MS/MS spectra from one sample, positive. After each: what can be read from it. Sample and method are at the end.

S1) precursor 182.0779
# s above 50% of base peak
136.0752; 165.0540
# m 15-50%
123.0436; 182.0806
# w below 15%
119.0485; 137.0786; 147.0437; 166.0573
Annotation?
Best ion formula, uncertain: C7H13NNaO3+. This scan alone may not settle the call. Retention time: 0.5 min.

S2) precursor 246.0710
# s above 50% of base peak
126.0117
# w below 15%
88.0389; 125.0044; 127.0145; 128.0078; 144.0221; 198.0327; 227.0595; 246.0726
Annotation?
Reads as iron adduct ion (FeC10H22OS+). Confidence 0.53. Retention time: 0.6 min.

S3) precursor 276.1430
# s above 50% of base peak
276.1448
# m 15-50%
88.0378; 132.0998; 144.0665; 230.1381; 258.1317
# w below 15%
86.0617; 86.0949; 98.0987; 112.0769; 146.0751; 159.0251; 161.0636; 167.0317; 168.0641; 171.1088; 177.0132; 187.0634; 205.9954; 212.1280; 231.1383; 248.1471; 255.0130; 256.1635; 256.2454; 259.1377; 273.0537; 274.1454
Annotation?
Composition C12H22NO6+; not identified further. This scan alone may not settle the call. Retention time: 0.6 min.

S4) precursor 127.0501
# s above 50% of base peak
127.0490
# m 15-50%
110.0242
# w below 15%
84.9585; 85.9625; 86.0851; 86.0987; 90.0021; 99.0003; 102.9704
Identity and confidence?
C5H7N2O2+; most likely C5H6N2O2 as [M+H]+. No structure assigned. Retention time: 0.6 min.

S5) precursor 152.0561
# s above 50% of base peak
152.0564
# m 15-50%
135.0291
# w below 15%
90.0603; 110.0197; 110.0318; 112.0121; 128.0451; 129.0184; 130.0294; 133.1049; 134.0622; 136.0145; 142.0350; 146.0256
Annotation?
Composition C5H6N5O+; not identified further. Retention time: 0.7 min.

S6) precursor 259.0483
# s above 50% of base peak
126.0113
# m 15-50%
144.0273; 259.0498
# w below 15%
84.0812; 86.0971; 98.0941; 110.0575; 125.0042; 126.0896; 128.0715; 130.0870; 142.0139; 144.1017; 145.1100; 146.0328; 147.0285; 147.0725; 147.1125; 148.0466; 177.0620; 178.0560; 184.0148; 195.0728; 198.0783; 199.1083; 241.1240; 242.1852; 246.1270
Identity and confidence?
Best ion formula, uncertain: C8H11N4O4S+. This scan alone may not settle the call. Confidence 0.71. Retention time: 0.7 min.
Chance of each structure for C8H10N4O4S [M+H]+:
CON=C(C(=O)NCC(=O)O)c1csc(N)n1 (in silico) 0.12
none of these 0.88
Annotated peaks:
84.0812 = C5H10N+ (loss of C3HN3O4S)
126.0113 = C4H4N3S+ (loss of C4H7NO4)
128.0715 = C6H10NO2+ (loss of C2HN3O2S)
142.0139 = C5H4NO4+ (loss of C3H7N3S)
177.0620 = C4H9N4O4+ (loss of C4H2S)
259.0498 = C8H11N4O4S+ (precursor)

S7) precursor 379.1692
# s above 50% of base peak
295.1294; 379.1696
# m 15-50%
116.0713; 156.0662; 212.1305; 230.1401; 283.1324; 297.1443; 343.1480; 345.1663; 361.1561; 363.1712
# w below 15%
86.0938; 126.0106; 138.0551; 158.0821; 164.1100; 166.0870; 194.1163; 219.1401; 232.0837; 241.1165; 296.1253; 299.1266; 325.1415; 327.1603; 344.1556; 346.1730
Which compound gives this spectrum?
Mass differences fit 2 H2O to 343.1480. Low-mass fragments fit 166.0870 C9H12NO2+, 116.0713 C5H10NO2+. No confident formula. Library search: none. Retention time: 0.7 min.

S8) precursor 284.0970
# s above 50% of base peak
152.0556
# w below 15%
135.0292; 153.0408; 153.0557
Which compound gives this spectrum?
Likely Guanosine, Nc1nc2c(ncn2C2OC(CO)C(O)C2O)c(=O)[nH]1 or a close isomer (C10H13N5O5, [M+H]+). Likely class: Purine nucleosides. Confidence 0.71. Retention time: 0.8 min.
Annotated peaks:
153.0408 = C5H5N4O2+ (loss of C5H9NO3)

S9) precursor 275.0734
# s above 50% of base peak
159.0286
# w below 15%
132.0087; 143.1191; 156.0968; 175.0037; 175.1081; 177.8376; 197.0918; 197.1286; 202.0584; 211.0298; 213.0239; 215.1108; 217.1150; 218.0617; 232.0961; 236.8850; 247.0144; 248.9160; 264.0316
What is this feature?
Best ion formula, uncertain: C10H12N4NaO4+. This ion alone may not settle the call. Confidence 0.53. Retention time: 1.1 min.
Annotated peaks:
202.0584 = C8H9N3NaO2+ (loss of C2H3NO2)

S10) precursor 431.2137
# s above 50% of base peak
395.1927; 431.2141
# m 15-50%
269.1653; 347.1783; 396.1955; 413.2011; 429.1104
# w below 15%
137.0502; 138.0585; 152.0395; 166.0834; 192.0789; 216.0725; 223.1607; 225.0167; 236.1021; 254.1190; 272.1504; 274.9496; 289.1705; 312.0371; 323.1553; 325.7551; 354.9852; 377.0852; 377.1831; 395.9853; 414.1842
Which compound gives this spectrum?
Mass differences fit H2O to 413.2011, 2 H2O to 395.1927, 3 H2O to 377.1831. No confident formula. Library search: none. Retention time: 1.1 min.

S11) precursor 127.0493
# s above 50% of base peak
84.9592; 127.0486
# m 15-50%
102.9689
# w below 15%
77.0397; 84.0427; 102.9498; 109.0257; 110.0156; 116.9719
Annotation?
Best ion formula, uncertain: C5H7N2O2+. This scan alone may not settle the call. Some main peaks are unassigned, so the spectrum may be mixed. Retention time: 1.4 min.

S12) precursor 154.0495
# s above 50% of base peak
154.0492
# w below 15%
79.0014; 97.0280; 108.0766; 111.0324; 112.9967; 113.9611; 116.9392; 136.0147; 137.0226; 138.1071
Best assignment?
Best ion formula, uncertain: C7H8NO3+. Retention time: 1.4 min.

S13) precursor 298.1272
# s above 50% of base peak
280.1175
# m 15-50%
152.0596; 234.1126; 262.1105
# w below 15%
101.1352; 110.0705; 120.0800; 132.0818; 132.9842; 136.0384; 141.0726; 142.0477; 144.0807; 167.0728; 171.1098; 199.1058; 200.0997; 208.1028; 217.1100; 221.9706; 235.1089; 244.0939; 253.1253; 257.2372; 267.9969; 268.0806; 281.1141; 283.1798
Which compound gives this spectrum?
Best ion formula, uncertain: C14H20NO6+. Confidence 0.57. Retention time: 1.4 min.
Annotated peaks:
120.0800 = C8H10N+ (loss of C6H10O6)
136.0384 = C7H6NO2+ (loss of C7H14O4)
144.0807 = C10H10N+ (loss of C4H10O6)
167.0728 = C12H9N+•
234.1126 = C13H16NO3+ (loss of CH2O2 + H2O)
268.0806 = C12H14NO6+ (loss of C2H6)
280.1175 = C14H18NO5+ (loss of H2O)

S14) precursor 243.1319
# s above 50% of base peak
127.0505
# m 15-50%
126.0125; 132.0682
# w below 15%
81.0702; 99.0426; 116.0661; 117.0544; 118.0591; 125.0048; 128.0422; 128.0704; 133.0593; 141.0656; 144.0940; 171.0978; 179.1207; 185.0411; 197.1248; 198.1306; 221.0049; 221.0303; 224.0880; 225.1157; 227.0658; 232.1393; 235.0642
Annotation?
Best ion formula, uncertain: C11H19N2O4+. This scan alone may not settle the call. Confidence 0.64. Retention time: 1.4 min.
Annotated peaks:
81.0702 = C6H9+ (loss of C5H10N2O4)
99.0426 = C5H7O2+ (loss of C6H12N2O2)
117.0544 = C5H9O3+ (loss of C6H10N2O)
127.0505 = C5H7N2O2+ (loss of C6H12O2)
128.0704 = C6H10NO2+ (loss of C5H9NO2)
132.0682 = C8H8N2+•
133.0593 = C4H9N2O3+ (loss of C7H10O)
141.0656 = C6H9N2O2+ (loss of C5H10O2)

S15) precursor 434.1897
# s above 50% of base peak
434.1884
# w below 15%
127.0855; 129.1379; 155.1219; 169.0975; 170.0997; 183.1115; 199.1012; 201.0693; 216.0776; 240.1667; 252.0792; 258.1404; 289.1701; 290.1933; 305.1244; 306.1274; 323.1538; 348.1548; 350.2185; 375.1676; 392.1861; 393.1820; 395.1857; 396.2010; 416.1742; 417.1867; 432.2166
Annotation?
Low-mass fragments fit 129.1379 C7H17N2+. No confident formula. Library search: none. Retention time: 1.8 min.

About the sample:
Sample origin: Homo sapiens
Acquired on: maXis
Study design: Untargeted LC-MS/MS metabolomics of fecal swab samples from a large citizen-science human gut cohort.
Clinical group: unhealthy (not otherwise specified)
Extract: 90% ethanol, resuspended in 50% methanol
Material: feces
Title: AmericanGut3K dataset
